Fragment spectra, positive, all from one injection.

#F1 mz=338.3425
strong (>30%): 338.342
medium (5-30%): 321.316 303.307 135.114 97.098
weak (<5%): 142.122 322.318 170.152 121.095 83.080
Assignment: Probably FA 22:1 amide, C22H43NO, as [M+H]+. Observed at 5.9 min.

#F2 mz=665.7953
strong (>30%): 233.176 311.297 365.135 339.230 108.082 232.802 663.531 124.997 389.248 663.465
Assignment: Small ions: 108.082 C7H10N+. Observed at 6.0 min.

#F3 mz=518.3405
strong (>30%): 459.300 [C28H44O3P+] 347.176 [C20H28O3P+] 403.242 348.179 291.116 [C16H20O3P+] 481.281
medium (5-30%): 460.310 235.071 292.121 299.060
Assignment: Ion formula probably C30H49NO4P+. Observed at 6.0 min.

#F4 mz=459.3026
strong (>30%): 347.178 [C20H28O3P+] 403.240 [C24H36O3P+]
medium (5-30%): 459.303 [precursor] 348.185 291.115 [C16H20O3P+] 235.057 404.244 292.123 348.149 439.337
Assignment: [M+H]+ of C28H43O3P; best candidate, uncertain: bis(2,4-ditert-butylphenyl) hydrogen phosphite, CC(C)(C)c1ccc(OP(O)Oc2ccc(C(C)(C)C)cc2C(C)(C)C)c(C(C)(C)C)c1. Class: Benzene and substituted derivatives. Observed at 6.0 min.
Chance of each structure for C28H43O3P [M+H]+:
0.51 bis(2,4-ditert-butylphenyl) hydrogen phosphite, CC(C)(C)c1ccc(OP(O)Oc2ccc(C(C)(C)C)cc2C(C)(C)C)c(C(C)(C)C)c1
0.03 bis(2,6-ditert-butylphenyl) hydrogen phosphite, CC(C)(C)c1cccc(C(C)(C)C)c1OP(O)Oc1c(C(C)(C)C)cccc1C(C)(C)C
0.46 something else

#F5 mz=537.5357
strong (>30%): 537.537 [precursor] 282.279 [C18H36NO+] 299.306 [C18H39N2O+]
medium (5-30%): 281.295 [C18H37N2+] 283.280 300.309
weak (<5%): 519.520 [C34H67N2O+] 284.290
Assignment: Tentatively N-[2-(hexadecanoylamino)ethyl]hexadecanamide, CCCCCCCCCCCCCCCC(=O)NCCNC(=O)CCCCCCCCCCCCCCC or a related isomer (C34H68N2O2, [M+H]+). Class: Fatty Acyls. Observed at 6.0 min.
Chance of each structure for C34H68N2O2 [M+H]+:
0.66 N-[2-(hexadecanoylamino)ethyl]hexadecanamide, CCCCCCCCCCCCCCCC(=O)NCCNC(=O)CCCCCCCCCCCCCCC
0.34 something else

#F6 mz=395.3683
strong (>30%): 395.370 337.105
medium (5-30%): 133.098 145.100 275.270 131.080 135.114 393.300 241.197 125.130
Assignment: Ion formula probably C29H47+. This scan alone may not settle the call. Observed at 6.0 min.

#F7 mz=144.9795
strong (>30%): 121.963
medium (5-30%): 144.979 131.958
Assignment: Likely inorganic or metal-containing ion. This scan alone may not settle the call. Observed at 6.0 min.

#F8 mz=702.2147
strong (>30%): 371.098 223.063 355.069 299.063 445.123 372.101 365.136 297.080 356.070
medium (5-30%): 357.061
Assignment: Likely siloxane background ion. Observed at 6.1 min.

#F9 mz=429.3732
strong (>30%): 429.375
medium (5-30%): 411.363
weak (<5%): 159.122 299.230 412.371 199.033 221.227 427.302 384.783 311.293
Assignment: Ion formula probably C29H49O2+. Observed at 6.1 min.

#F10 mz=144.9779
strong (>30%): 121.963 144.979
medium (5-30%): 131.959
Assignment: Likely inorganic or metal-containing ion. This scan alone may not settle the call. Observed at 6.2 min.

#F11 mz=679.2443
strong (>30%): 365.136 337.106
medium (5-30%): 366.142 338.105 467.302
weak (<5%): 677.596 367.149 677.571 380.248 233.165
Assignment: Unknown. Observed at 6.2 min.

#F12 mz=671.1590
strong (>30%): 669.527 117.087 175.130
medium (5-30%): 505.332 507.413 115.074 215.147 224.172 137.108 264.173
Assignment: Small ions: 137.108 C8H13N2+. Observed at 6.3 min.

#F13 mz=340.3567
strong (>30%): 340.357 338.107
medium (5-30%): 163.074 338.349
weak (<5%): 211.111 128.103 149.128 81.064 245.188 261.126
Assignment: Ion formula probably C22H46NO+. This scan alone may not settle the call. Observed at 6.3 min.

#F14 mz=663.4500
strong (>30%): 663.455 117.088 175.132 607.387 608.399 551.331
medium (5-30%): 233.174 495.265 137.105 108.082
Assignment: Ion formula C42H64O4P+; adduct and structure open. This scan alone may not settle the call. Observed at 6.4 min.

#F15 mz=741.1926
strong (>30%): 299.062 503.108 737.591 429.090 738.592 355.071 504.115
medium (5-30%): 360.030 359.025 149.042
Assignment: Likely siloxane background ion. This scan alone may not settle the call. Observed at 6.4 min.

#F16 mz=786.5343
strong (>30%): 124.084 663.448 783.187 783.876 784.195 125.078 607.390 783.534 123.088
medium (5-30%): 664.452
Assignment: Ion formula probably C42H77NO10P+. This scan alone may not settle the call. Much of the strong signal is not assigned to this ion. Observed at 6.4 min.

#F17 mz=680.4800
strong (>30%): 365.134 663.455 [C42H64O4P+] 337.106 607.386 [C38H56O4P+]
medium (5-30%): 664.458 438.285 366.139 117.089 496.323 447.293
Assignment: Ion formula probably C42H67NO4P+. Class: Organic phosphoric acids and derivatives. This scan alone may not settle the call. Observed at 6.5 min.

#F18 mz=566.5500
strong (>30%): 264.267 [C18H34N+] 548.540 [C36H70NO2+] 549.541
medium (5-30%): 236.235 [C16H30N+] 282.270 252.266 [C17H34N+] 292.300 [C20H38N+] 299.306 564.603 265.268
Assignment: Tentatively the lipid Cer 36:1;O2 (C36H71NO3, [M+H]+). Observed at 6.5 min.

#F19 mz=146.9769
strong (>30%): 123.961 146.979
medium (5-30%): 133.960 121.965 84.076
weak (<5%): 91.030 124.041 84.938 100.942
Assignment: Likely inorganic or metal-containing ion. Observed at 6.6 min.

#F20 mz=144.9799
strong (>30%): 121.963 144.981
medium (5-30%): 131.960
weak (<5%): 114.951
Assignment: Likely inorganic or metal-containing ion. This scan alone may not settle the call. Observed at 6.6 min.

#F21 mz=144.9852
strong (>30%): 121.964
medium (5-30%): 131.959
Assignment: Likely inorganic or metal-containing ion. This scan alone may not settle the call. Observed at 6.9 min.

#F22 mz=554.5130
strong (>30%): 264.267 [C18H34N+] 536.504 [C34H66NO3+] 551.632 518.498
medium (5-30%): 537.503 265.274 538.509 252.274 506.484 550.632
Assignment: Likely formula C34H67NO4 ([M+H]+, ion C34H68NO4+). This scan alone may not settle the call. Observed at 6.9 min.

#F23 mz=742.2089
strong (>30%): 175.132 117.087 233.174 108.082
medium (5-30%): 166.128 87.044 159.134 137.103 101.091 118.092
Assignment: Small ions: 108.082 C7H10N+, 87.044 C4H7O2+. Observed at 7.0 min.

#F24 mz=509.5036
strong (>30%): 509.503 [precursor] 254.245 [C16H32NO+] 282.283 253.264 [C16H33N2+]
medium (5-30%): 271.275 [C16H35N2O+] 299.307 [C18H39N2O+] 281.297 [C18H37N2+] 243.237 283.285 507.253
Assignment: Likely N-[2-(tetradecanoylamino)ethyl]hexadecanamide, CCCCCCCCCCCCCCCC(=O)NCCNC(=O)CCCCCCCCCCCCC or a close isomer (C32H64N2O2, [M+H]+). Class: Fatty Acyls. This scan alone may not settle the call. Observed at 7.1 min.
Chance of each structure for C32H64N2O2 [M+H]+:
0.74 N-[2-(tetradecanoylamino)ethyl]hexadecanamide, CCCCCCCCCCCCCCCC(=O)NCCNC(=O)CCCCCCCCCCCCC
0.26 something else

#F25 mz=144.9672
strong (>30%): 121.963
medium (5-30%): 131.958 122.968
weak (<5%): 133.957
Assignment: Likely inorganic or metal-containing ion. Observed at 7.1 min.

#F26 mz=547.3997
strong (>30%): 305.139 [C17H21O5+] 323.151 [C17H23O6+]
medium (5-30%): 193.012 [C9H5O5+] 306.142 113.129 324.156
weak (<5%): 307.142 211.024
Assignment: Tentatively Tris(2-ethylhexyl)trimellitate, CCCCC(CC)COC(=O)c1ccc(C(=O)OCC(CC)CCCC)c(C(=O)OCC(CC)CCCC)c1 or a related isomer (C33H54O6, [M+H]+). Class: Benzene and substituted derivatives. Observed at 7.2 min.
Chance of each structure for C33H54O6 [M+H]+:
0.51 Tris(2-ethylhexyl)trimellitate, CCCCC(CC)COC(=O)c1ccc(C(=O)OCC(CC)CCCC)c(C(=O)OCC(CC)CCCC)c1
0.14 trioctyl benzene-1,2,4-tricarboxylate, CCCCCCCCOC(=O)c1ccc(C(=O)OCCCCCCCC)c(C(=O)OCCCCCCCC)c1
0.09 tris(6-methylheptyl) benzene-1,2,4-tricarboxylate, CC(C)CCCCCOC(=O)c1ccc(C(=O)OCCCCCC(C)C)c(C(=O)OCCCCCC(C)C)c1
0.04 trioctan-2-yl benzene-1,2,4-tricarboxylate, CCCCCCC(C)OC(=O)c1ccc(C(=O)OC(C)CCCCCC)c(C(=O)OC(C)CCCCCC)c1
0.22 something else

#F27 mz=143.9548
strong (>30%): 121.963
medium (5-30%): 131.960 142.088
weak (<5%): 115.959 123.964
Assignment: Likely inorganic or metal-containing ion. Observed at 7.2 min.

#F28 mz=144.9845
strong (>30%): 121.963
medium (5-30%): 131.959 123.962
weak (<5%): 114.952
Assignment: Ion formula probably C5H2N2NaS+. This scan alone may not settle the call. Much of the strong signal is not assigned to this ion. Observed at 7.3 min.

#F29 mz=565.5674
strong (>30%): 565.567 [precursor] 282.279 [C18H36NO+] 310.310 [C20H40NO+]
medium (5-30%): 327.337 [C20H43N2O+] 299.307 [C18H39N2O+] 281.293 [C18H37N2+] 309.323 [C20H41N2+] 283.283 311.315
weak (<5%): 284.281
Assignment: Likely N-[2-(hexadecanoylamino)ethyl]octadecanamide, CCCCCCCCCCCCCCCCCC(=O)NCCNC(=O)CCCCCCCCCCCCCCC or a close isomer (C36H72N2O2, [M+H]+). Observed at 7.4 min.
Chance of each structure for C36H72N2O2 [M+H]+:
0.72 N-[2-(hexadecanoylamino)ethyl]octadecanamide, CCCCCCCCCCCCCCCCCC(=O)NCCNC(=O)CCCCCCCCCCCCCCC
0.28 something else

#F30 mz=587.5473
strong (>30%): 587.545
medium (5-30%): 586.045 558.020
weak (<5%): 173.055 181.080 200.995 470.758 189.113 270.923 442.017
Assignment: Ion formula C36H72N2NaO2+; adduct and structure open. Another ion of the same compound would help confirm this. Observed at 7.4 min.

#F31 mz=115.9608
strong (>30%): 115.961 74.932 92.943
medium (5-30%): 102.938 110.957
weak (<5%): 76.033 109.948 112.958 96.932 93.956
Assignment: Likely inorganic or metal-containing ion. Observed at 7.5 min.

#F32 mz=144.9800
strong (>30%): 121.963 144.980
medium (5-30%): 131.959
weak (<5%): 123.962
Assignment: Likely inorganic or metal-containing ion. This scan alone may not settle the call. Observed at 7.5 min.

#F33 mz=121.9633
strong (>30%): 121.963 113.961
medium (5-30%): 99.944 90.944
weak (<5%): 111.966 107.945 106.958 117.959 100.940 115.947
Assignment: Likely inorganic or metal-containing ion. Observed at 7.5 min.

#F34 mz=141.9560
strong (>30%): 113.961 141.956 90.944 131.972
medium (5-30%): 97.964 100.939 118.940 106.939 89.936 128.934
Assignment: Likely inorganic or metal-containing ion. Observed at 7.5 min.

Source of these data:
Mass spectrometer: maXis
Run type: blank
Data set: DrugMetabolism
Keywords: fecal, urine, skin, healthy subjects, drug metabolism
